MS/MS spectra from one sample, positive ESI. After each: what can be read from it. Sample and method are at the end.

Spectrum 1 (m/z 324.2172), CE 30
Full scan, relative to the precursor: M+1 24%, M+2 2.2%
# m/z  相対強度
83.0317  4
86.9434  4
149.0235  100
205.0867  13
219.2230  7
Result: [M+NH4]+ of C18H26O4; probably Dipentyl phthalate, CCCCCOC(=O)c1ccccc1C(=O)OCCCCC or a near isomer. Likely class: Benzene and substituted derivatives. Estimated probability 0.83. Eluted at 41 s.
Peak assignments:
  m/z 149.0235 C8H5O3+

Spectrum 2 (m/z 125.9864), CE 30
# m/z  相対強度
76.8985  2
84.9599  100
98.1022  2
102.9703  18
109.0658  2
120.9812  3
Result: Probably not a sample metabolite as such: calcium adduct ion, CaC3H4NO2+. Estimated probability 0.65. Eluted at 41 s.

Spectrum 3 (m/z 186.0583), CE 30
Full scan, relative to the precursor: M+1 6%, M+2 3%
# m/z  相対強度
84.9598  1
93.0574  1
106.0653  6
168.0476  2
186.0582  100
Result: Ion formula probably C8H12NO2S+. Estimated probability 0.62. Eluted at 42 s.
Peak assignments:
  m/z 93.0574 C6H7N+•
  m/z 106.0653 C7H8N+ (loss of CH4O2S)
  m/z 168.0476 C8H10NOS+ (loss of H2O)
  m/z 186.0582 C8H12NO2S+ precursor

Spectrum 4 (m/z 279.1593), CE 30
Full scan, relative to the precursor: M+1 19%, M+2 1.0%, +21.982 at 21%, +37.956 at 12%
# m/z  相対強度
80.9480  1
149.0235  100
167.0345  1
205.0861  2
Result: Likely formula C16H22O4 ([M+H]+, ion C16H23O4+). Likely class: Benzene and substituted derivatives. Estimated probability 0.77. Eluted at 42 s.
Possible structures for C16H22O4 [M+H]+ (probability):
  Dibutyl phthalate, CCCCOC(=O)c1ccccc1C(=O)OCCCC: 0.41
  Octyl hydrogen phthalate, CCCCCCCCOC(=O)c1ccccc1C(=O)O: 0.04
  Diisobutyl phthalate, CC(C)COC(=O)c1ccccc1C(=O)OCC(C)C: 0.03
  not listed: 0.52
Peak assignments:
  m/z 149.0235 C8H5O3+

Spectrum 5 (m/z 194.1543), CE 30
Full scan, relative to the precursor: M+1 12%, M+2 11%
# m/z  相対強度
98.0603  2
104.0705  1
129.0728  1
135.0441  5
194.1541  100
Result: The ion is C12H20NO+. This ion alone may not settle the call. Eluted at 43 s.

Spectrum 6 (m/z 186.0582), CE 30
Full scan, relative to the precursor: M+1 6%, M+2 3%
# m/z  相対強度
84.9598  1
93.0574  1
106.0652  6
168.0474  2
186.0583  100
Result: Ion formula probably C8H12NO2S+. This spectrum alone may not be enough to confirm it. Estimated probability 0.59. Eluted at 44 s.
Peak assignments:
  m/z 93.0574 C6H7N+•
  m/z 106.0652 C7H8N+ (loss of CH4O2S)
  m/z 168.0474 C8H10NOS+ (loss of H2O)
  m/z 186.0583 C8H12NO2S+ precursor

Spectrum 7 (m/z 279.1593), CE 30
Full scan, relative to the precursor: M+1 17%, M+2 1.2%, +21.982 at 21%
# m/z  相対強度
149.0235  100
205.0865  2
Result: Tentatively Dibutyl phthalate, CCCCOC(=O)c1ccccc1C(=O)OCCCC or a related isomer (C16H22O4, [M+H]+). Estimated probability 0.61. Eluted at 45 s.
Possible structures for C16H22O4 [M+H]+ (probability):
  Dibutyl phthalate, CCCCOC(=O)c1ccccc1C(=O)OCCCC: 0.47
  Diisobutyl phthalate, CC(C)COC(=O)c1ccccc1C(=O)OCC(C)C: 0.06
  Octyl hydrogen phthalate, CCCCCCCCOC(=O)c1ccccc1C(=O)O: 0.05
  not listed: 0.42
Peak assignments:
  m/z 149.0235 C8H5O3+

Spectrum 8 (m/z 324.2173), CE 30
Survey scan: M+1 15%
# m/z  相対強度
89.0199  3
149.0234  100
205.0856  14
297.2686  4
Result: Tentatively Dipentyl phthalate, CCCCCOC(=O)c1ccccc1C(=O)OCCCCC or a related isomer (C18H26O4, [M+NH4]+). Likely class: Benzene and substituted derivatives. Estimated probability 0.52. Eluted at 46 s.
Possible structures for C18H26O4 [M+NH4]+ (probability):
  Dipentyl phthalate, CCCCCOC(=O)c1ccccc1C(=O)OCCCCC: 0.10
  not listed: 0.90
Peak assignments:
  m/z 149.0234 C8H5O3+

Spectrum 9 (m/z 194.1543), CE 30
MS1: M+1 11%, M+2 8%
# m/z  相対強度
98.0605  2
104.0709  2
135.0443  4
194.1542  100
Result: Ion formula probably C12H20NO+. This ion alone may not settle the call. Eluted at 46 s.

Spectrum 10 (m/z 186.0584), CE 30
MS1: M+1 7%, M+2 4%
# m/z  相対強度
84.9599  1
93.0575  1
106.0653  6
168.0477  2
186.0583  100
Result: Ion formula probably C8H12NO2S+. This spectrum alone may not be enough to confirm it. Estimated probability 0.75. Eluted at 47 s.
Peak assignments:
  m/z 93.0575 C6H7N+•
  m/z 106.0653 C7H8N+ (loss of CH4O2S)
  m/z 168.0477 C8H10NOS+ (loss of H2O)
  m/z 186.0583 C8H12NO2S+ precursor

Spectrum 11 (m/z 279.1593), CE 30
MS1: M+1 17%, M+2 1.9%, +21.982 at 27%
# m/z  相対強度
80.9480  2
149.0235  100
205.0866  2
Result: Tentatively Dibutyl phthalate, CCCCOC(=O)c1ccccc1C(=O)OCCCC or a related isomer (C16H22O4, [M+H]+). Likely class: Benzene and substituted derivatives. Estimated probability 0.55. Eluted at 47 s.
Possible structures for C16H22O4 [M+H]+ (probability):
  Dibutyl phthalate, CCCCOC(=O)c1ccccc1C(=O)OCCCC: 0.47
  Diisobutyl phthalate, CC(C)COC(=O)c1ccccc1C(=O)OCC(C)C: 0.05
  Octyl hydrogen phthalate, CCCCCCCCOC(=O)c1ccccc1C(=O)O: 0.04
  not listed: 0.44
Peak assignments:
  m/z 149.0235 C8H5O3+

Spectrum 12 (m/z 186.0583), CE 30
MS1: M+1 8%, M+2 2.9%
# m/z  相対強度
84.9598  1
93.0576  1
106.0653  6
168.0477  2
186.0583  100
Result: Ion formula probably C8H12NO2S+. This spectrum alone may not be enough to confirm it. Estimated probability 0.63. Eluted at 49 s.
Peak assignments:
  m/z 93.0576 C6H7N+•
  m/z 106.0653 C7H8N+ (loss of CH4O2S)
  m/z 168.0477 C8H10NOS+ (loss of H2O)
  m/z 186.0583 C8H12NO2S+ precursor

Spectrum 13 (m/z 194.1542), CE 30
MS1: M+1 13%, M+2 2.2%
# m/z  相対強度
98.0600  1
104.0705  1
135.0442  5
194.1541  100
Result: Ion formula probably C12H20NO+. This ion alone may not settle the call. Eluted at 49 s.

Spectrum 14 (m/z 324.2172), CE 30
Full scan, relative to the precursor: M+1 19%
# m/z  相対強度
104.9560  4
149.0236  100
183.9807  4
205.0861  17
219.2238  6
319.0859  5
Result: [M+NH4]+ of C18H26O4; probably Dipentyl phthalate, CCCCCOC(=O)c1ccccc1C(=O)OCCCCC or a near isomer. Likely class: Benzene and substituted derivatives. Estimated probability 0.83. Eluted at 49 s.
Peak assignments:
  m/z 149.0236 C8H5O3+

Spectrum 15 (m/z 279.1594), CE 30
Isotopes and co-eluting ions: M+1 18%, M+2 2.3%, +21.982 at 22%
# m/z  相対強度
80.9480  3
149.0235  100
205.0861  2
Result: Tentatively Dibutyl phthalate, CCCCOC(=O)c1ccccc1C(=O)OCCCC or a related isomer (C16H22O4, [M+H]+). Estimated probability 0.61. Eluted at 50 s.
Possible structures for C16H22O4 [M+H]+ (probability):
  Dibutyl phthalate, CCCCOC(=O)c1ccccc1C(=O)OCCCC: 0.48
  Diisobutyl phthalate, CC(C)COC(=O)c1ccccc1C(=O)OCC(C)C: 0.06
  Octyl hydrogen phthalate, CCCCCCCCOC(=O)c1ccccc1C(=O)O: 0.05
  Butyl isobutyl phthalate, CCCCOC(=O)c1ccccc1C(=O)OCC(C)C: 0.03
  not listed: 0.38
Peak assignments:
  m/z 149.0235 C8H5O3+

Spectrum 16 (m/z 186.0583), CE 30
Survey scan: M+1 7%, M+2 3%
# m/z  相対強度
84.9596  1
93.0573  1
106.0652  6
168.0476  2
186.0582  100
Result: Ion formula probably C8H12NO2S+. This spectrum alone may not be enough to confirm it. Estimated probability 0.75. Eluted at 51 s.
Peak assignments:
  m/z 93.0573 C6H7N+•
  m/z 106.0652 C7H8N+ (loss of CH4O2S)
  m/z 168.0476 C8H10NOS+ (loss of H2O)
  m/z 186.0582 C8H12NO2S+ precursor

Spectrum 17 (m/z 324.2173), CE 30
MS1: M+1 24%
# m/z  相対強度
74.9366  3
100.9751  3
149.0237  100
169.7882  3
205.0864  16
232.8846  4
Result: Ion formula probably C18H30NO4+. Likely class: Benzene and substituted derivatives. Estimated probability 0.73. Eluted at 52 s.
Peak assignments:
  m/z 149.0237 C8H5O3+

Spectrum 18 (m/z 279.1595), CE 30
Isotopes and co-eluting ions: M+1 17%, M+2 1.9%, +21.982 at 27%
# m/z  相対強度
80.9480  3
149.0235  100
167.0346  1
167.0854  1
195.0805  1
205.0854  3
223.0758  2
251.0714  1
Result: Tentatively Dibutyl phthalate, CCCCOC(=O)c1ccccc1C(=O)OCCCC or a related isomer (C16H22O4, [M+H]+). Likely class: Benzene and substituted derivatives. Estimated probability 0.50. Eluted at 55 s.
Possible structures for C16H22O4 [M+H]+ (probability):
  Dibutyl phthalate, CCCCOC(=O)c1ccccc1C(=O)OCCCC: 0.50
  Diisobutyl phthalate, CC(C)COC(=O)c1ccccc1C(=O)OCC(C)C: 0.17
  not listed: 0.33
Peak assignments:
  m/z 149.0235 C8H5O3+

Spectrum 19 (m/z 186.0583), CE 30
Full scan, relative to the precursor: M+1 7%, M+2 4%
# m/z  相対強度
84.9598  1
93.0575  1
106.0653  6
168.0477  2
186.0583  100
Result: Ion formula probably C8H12NO2S+. This spectrum alone may not be enough to confirm it. Estimated probability 0.74. Eluted at 56 s.
Peak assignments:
  m/z 93.0575 C6H7N+•
  m/z 106.0653 C7H8N+ (loss of CH4O2S)
  m/z 168.0477 C8H10NOS+ (loss of H2O)
  m/z 186.0583 C8H12NO2S+ precursor

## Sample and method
Species: Arabidopsis thaliana
Mass spectrometer: Thermo Q Exactive HF hybrid Orbitrap
Method: lipidomics, CSH C18, positive mode
Material: plant tissue
Study: Arabidopsis Nit1 knockout metabolomics
